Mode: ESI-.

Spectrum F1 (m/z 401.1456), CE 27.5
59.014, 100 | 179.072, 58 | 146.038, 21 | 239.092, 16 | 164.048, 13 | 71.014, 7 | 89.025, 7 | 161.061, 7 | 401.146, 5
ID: Tentatively coniferin, COc1cc(C=CCO)ccc1OC1OC(CO)C(O)C(O)C1O or a related isomer (C16H22O8, [M+CH3COO]-). Estimated probability 0.65.
Chance of each structure for C16H22O8 [M+CH3COO]-: coniferin, COc1cc(C=CCO)ccc1OC1OC(CO)C(O)C(O)C1O: 65% | COc1ccc(C=CCO)cc1OC1OC(CO)C(O)C(O)C1O: 3% | something else: 32%
Peak formulas, by exact mass: 59.014 C2H3O2- | 71.014 C3H3O2- | 89.025 C3H5O3- | 146.038 C9H6O2-• | 161.061 C10H9O2- | 164.048 C9H8O3-• | 179.072 C10H11O3- | 239.092 C12H15O5- | 401.146 precursor

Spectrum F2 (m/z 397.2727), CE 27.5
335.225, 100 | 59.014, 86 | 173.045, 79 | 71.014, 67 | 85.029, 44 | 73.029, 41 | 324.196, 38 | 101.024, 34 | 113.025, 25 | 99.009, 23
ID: By mass alone: 113.025 C5H5O3-, 101.024 C4H5O3-, 99.009 C4H3O3-, 85.029 C4H5O2-, 73.029 C3H5O2-, 71.014 C3H3O2-, 59.014 C2H3O2-. Often a marker: 113.025 (hexuronic acid or hexose fragment); isomers are possible. No formula scored well. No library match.

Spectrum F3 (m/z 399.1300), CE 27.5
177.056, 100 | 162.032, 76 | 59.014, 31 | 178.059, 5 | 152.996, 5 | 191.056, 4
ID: Tentative composition C18H23O10-. Estimated probability 0.78.
Peak formulas, by exact mass: 59.014 C2H3O2- | 162.032 C9H6O3-• | 177.056 C10H9O3- | 191.056 C7H11O6-

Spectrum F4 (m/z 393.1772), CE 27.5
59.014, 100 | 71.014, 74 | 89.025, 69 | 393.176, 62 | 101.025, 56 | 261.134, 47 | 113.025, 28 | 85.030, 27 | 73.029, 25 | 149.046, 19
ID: Ion C17H29O10-, likely [M-H]- of C17H30O10; structure open. Class: Fatty Acyls. Estimated probability 0.95.
Chance of each structure for C17H30O10 [M-H]-: CCC=CCCOC1OC(COC2OCC(O)(CO)C2O)C(O)C(O)C1O: 23% | something else: 77%
Peak formulas, by exact mass: 59.014 C2H3O2- | 71.014 C3H3O2- | 73.029 C3H5O2- | 85.030 C4H5O2- | 89.025 C3H5O3- | 101.025 C4H5O3- | 113.025 C5H5O3- | 149.046 C5H9O5- | 261.134 C12H21O6- | 393.176 precursor

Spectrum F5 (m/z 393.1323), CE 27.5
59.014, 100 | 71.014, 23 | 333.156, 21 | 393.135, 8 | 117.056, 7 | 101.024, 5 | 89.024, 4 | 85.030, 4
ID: Candidate ion formulas, none certain: C16H26O9P- (91% of fragment height); C17H26ClO8- (91% of fragment height). The first would be C16H27O9P as [M-H]-. Assuming C16H26O9P-: fragment formulas: 117.056 C5H9O3-, 101.024 C4H5O3-, 89.024 C3H5O3-, 85.030 C4H5O2-, 71.014 C3H3O2-, 59.014 C2H3O2-. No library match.

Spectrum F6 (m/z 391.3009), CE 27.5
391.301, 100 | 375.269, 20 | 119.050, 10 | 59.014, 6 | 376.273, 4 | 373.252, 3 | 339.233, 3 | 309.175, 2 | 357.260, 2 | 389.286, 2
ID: Tentative composition C28H39O-. Estimated probability 0.51.
Peak formulas, by exact mass: 119.050 C8H7O- | 357.260 C27H33- | 375.269 C27H35O- | 391.301 precursor

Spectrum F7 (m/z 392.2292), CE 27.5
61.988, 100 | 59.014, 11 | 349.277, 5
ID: Tentative composition C18H34NO8-. Estimated probability 0.79.
Peak formulas, by exact mass: 59.014 C2H3O2-

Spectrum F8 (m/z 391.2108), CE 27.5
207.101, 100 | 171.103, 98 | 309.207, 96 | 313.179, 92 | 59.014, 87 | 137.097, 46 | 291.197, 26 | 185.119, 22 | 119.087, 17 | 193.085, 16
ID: By mass alone: 171.103 C9H15O3-, 137.097 C9H13O-, 119.087 C9H11-, 59.014 C2H3O2-. No formula scored well. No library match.

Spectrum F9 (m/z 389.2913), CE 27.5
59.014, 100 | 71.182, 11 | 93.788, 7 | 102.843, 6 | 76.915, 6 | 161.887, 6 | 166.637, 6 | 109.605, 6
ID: Ion formula C21H41O6-; adduct and structure open. Estimated probability 0.92.
Peak formulas, by exact mass: 59.014 C2H3O2-

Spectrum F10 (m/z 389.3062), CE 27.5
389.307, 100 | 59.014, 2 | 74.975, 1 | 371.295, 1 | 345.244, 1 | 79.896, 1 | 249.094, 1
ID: Ion formula C25H41O3-; adduct and structure open.

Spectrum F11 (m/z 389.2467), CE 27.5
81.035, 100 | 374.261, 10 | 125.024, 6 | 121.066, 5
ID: By mass alone: 121.066 C8H9O-, 81.035 C5H5O-. Candidate ion formulas, none certain: C20H38O5P- (64% of fragment height). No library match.

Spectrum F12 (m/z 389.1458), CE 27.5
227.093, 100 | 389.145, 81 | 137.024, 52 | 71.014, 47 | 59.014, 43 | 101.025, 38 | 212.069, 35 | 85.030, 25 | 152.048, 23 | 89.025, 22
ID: Tentatively COc1cc(CC(O)COC2OC(CO)C(O)C(O)C2O)cc(OC)c1O or a related isomer (C17H26O10, [M-H]-). Estimated probability 0.51.
Chance of each structure for C17H26O10 [M-H]-: COc1cc(CC(O)COC2OC(CO)C(O)C(O)C2O)cc(OC)c1O: 22% | Todatriol glucoside, COc1cc(CC(O)COC2OC(CO)C(O)C(O)C2O)cc(O)c1OC: 7% | something else: 71%
Peak formulas, by exact mass: 59.014 C2H3O2- | 71.014 C3H3O2- | 85.030 C4H5O2- | 89.025 C3H5O3- | 101.025 C4H5O3- | 137.024 C7H5O3- | 152.048 C8H8O3-• | 212.069 C10H12O5-• | 227.093 C11H15O5- | 389.145 precursor

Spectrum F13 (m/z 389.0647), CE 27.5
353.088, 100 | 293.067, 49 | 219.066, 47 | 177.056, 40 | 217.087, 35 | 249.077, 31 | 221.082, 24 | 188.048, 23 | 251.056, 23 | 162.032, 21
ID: Ion C16H18ClO9-, likely [M+Cl]- of C16H18O9; structure open. Estimated probability 0.79.
Peak formulas, by exact mass: 162.032 C9H6O3-• | 177.056 C10H9O3- | 188.048 C11H8O3-• | 217.087 C13H13O3- | 219.066 C12H11O4- | 221.082 C12H13O4- | 249.077 C13H13O5- | 251.056 C12H11O6- | 293.067 C14H13O7- | 353.088 C16H17O9-

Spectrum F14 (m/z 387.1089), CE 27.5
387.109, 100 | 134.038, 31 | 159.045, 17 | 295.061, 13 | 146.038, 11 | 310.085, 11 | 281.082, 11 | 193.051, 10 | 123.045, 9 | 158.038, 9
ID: Tentatively COc1cc(C2C(C(=O)O)C(c3ccc(O)c(OC)c3)C2C(=O)O)ccc1O or a related isomer (C20H20O8, [M-H]-). Estimated probability 0.51.
Chance of each structure for C20H20O8 [M-H]-: COc1cc(C2C(C(=O)O)C(c3ccc(O)c(OC)c3)C2C(=O)O)ccc1O: 22% | COc1cc(C2C(C(=O)O)C(C(=O)O)C2c2ccc(O)c(OC)c2)ccc1O: 18% | something else: 60%
Peak formulas, by exact mass: 123.045 C7H7O2- | 134.038 C8H6O2-• | 146.038 C9H6O2-• | 158.038 C10H6O2-• | 159.045 C10H7O2- | 193.051 C10H9O4- | 281.082 C17H13O4- | 295.061 C17H11O5- | 310.085 C18H14O5-• | 387.109 precursor

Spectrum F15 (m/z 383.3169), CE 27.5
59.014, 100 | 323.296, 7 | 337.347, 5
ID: Ion C23H43O4-, likely [M-H]- of C23H44O4; structure open. Estimated probability 0.90.
Peak formulas, by exact mass: 59.014 C2H3O2- | 323.296 C21H39O2-

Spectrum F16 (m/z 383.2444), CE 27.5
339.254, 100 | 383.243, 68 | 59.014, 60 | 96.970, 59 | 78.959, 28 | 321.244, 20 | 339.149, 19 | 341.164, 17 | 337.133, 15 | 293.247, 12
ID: Ion C21H35O6-, likely [M-H]- of C21H36O6; structure open. Estimated probability 0.76.
Peak formulas, by exact mass: 59.014 C2H3O2- | 321.244 C20H33O3- | 339.254 C20H35O4- | 383.243 precursor

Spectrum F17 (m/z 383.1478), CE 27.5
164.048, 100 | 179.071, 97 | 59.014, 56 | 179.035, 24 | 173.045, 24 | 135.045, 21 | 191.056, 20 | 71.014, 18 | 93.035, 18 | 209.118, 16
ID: By mass alone: 93.035 C6H5O-, 71.014 C3H3O2-, 59.014 C2H3O2-. Often a marker: 93.035 (phenolate); isomers are possible. No formula scored well. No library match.

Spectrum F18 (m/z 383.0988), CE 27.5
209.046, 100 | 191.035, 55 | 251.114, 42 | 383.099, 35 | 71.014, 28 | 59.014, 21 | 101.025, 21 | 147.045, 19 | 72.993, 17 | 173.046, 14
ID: Ion C17H19O10-, likely [M-H]- of C17H20O10; structure open. Estimated probability 0.72.
Peak formulas, by exact mass: 59.014 C2H3O2- | 71.014 C3H3O2- | 72.993 C2HO3- | 101.025 C4H5O3- | 147.045 C9H7O2- | 173.046 C7H9O5- | 191.035 C10H7O4- | 209.046 C10H9O5- | 383.099 precursor

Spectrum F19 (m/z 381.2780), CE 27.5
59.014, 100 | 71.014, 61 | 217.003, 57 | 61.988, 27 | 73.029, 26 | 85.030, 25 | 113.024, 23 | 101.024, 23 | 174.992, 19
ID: By mass alone: 113.024 C5H5O3-, 101.024 C4H5O3-, 85.030 C4H5O2-, 73.029 C3H5O2-, 71.014 C3H3O2-, 59.014 C2H3O2-. Often a marker: 113.024 (hexuronic acid or hexose fragment); isomers are possible. No formula scored well. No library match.

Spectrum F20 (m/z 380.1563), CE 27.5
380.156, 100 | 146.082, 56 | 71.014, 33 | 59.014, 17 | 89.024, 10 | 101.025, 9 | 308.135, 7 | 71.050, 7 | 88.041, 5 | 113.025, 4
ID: Likely CC(C)(COC1OC(CO)C(O)C(O)C1O)C(O)C(=O)NCCC(=O)O or a close isomer (C15H27NO10, [M-H]-). Class: Fatty Acyls. Estimated probability 0.71.
Chance of each structure for C15H27NO10 [M-H]-: CC(C)(COC1OC(CO)C(O)C(O)C1O)C(O)C(=O)NCCC(=O)O: 71% | something else: 29%
Peak formulas, by exact mass: 59.014 C2H3O2- | 71.014 C3H3O2- | 71.050 C4H7O- | 88.041 C3H6NO2- | 89.024 C3H5O3- | 101.025 C4H5O3- | 113.025 C5H5O3- | 146.082 C6H12NO3- | 380.156 precursor

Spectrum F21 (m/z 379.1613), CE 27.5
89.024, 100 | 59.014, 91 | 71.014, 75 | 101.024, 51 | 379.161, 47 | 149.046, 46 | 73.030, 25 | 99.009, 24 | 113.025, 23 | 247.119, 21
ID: Tentatively 3-Methyl-3-butenyl apiosyl-(1->6)-glucoside, C=C(C)CCOC1OC(COC2OCC(O)(CO)C2O)C(O)C(O)C1O or a related isomer (C16H28O10, [M-H]-). Estimated probability 0.51.
Chance of each structure for C16H28O10 [M-H]-: 3-Methyl-3-butenyl apiosyl-(1->6)-glucoside, C=C(C)CCOC1OC(COC2OCC(O)(CO)C2O)C(O)C(O)C1O: 10% | something else: 90%
Peak formulas, by exact mass: 59.014 C2H3O2- | 71.014 C3H3O2- | 73.030 C3H5O2- | 89.024 C3H5O3- | 99.009 C4H3O3- | 101.024 C4H5O3- | 113.025 C5H5O3- | 149.046 C5H9O5- | 247.119 C11H19O6- | 379.161 precursor

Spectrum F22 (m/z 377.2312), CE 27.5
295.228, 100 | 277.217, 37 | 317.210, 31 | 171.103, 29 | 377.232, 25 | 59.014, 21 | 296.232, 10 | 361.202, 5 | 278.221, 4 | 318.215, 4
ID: Neutral losses: C2H4O2 to 317.210. By mass alone: 171.103 C9H15O3-, 59.014 C2H3O2-. No formula scored well. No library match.

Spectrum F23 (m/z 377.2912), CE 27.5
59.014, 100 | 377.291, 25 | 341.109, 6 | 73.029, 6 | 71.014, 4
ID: Candidate ion formulas, none certain: C20H41O6- (68% of fragment height). The first would be C20H42O6 as [M-H]-. Assuming C20H41O6-: fragment formulas: 73.029 C3H5O2-, 71.014 C3H3O2-, 59.014 C2H3O2-. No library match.

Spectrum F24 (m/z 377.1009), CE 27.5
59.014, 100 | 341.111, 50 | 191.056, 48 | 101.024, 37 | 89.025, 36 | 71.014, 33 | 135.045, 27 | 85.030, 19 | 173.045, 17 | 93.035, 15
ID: Tentative composition C16H22ClO8-. Estimated probability 0.54.
Peak formulas, by exact mass: 59.014 C2H3O2- | 71.014 C3H3O2- | 85.030 C4H5O2- | 89.025 C3H5O3- | 93.035 C6H5O- | 101.024 C4H5O3- | 135.045 C8H7O2- | 191.056 C7H11O6-

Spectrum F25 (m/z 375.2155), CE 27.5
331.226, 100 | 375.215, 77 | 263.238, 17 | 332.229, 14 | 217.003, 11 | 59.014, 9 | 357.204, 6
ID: Neutral losses: CO2 to 331.226. By mass alone: 59.014 C2H3O2-. No formula scored well. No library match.

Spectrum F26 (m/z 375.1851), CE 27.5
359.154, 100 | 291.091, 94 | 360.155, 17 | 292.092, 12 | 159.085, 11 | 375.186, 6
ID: Candidate ion formulas, none certain: C18H31O6S- (67% of fragment height). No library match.

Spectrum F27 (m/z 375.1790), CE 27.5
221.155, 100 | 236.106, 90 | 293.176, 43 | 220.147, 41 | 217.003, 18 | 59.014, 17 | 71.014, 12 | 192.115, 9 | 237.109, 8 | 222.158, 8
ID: By mass alone: 71.014 C3H3O2-, 59.014 C2H3O2-. No formula scored well. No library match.

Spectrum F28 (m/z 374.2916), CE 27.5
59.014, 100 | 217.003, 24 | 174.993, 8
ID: By mass alone: 59.014 C2H3O2-. Candidate ion formulas, none certain: C20H40NO5- (46% of fragment height). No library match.

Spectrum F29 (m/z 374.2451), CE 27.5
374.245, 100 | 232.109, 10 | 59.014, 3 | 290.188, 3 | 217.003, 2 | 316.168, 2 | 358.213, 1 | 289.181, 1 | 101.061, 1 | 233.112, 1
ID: Ion C21H32N3O3-, likely [M-H]- of C21H33N3O3; structure open. Estimated probability 0.80.
Chance of each structure for C21H33N3O3 [M-H]-: CC(C)(C)C(=O)Nc1cc(NC(=O)C(C)(C)C)cc(NC(=O)C(C)(C)C)c1: 47% | CC(C)(C)C(=O)Nc1ccc(NC(=O)C(C)(C)C)c(NC(=O)C(C)(C)C)c1: 4% | N-[3,5-bis(2-methylbutanoylamino)phenyl]-2-methylbutanamide, CCC(C)C(=O)Nc1cc(NC(=O)C(C)CC)cc(NC(=O)C(C)CC)c1: 4% | something else: 45%
Peak formulas, by exact mass: 59.014 C2H3O2- | 101.061 C5H9O2- | 232.109 C12H14N3O2- | 289.181 C18H25O3- | 290.188 C16H24N3O2- | 316.168 C17H22N3O3- | 374.245 precursor

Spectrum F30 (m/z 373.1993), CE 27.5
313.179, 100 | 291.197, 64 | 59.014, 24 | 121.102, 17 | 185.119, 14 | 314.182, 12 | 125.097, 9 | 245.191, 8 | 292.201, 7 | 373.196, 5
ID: Neutral losses: C2H4O2 to 313.179. By mass alone: 125.097 C8H13O-, 121.102 C9H13-, 59.014 C2H3O2-. No formula scored well. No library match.

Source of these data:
Species named by the depositors: Ilex latifolia
Mass spectrometer: Q Exactive
Title: Reference metabolome of Ilex latifolia, several tissues, redundant spectra removed
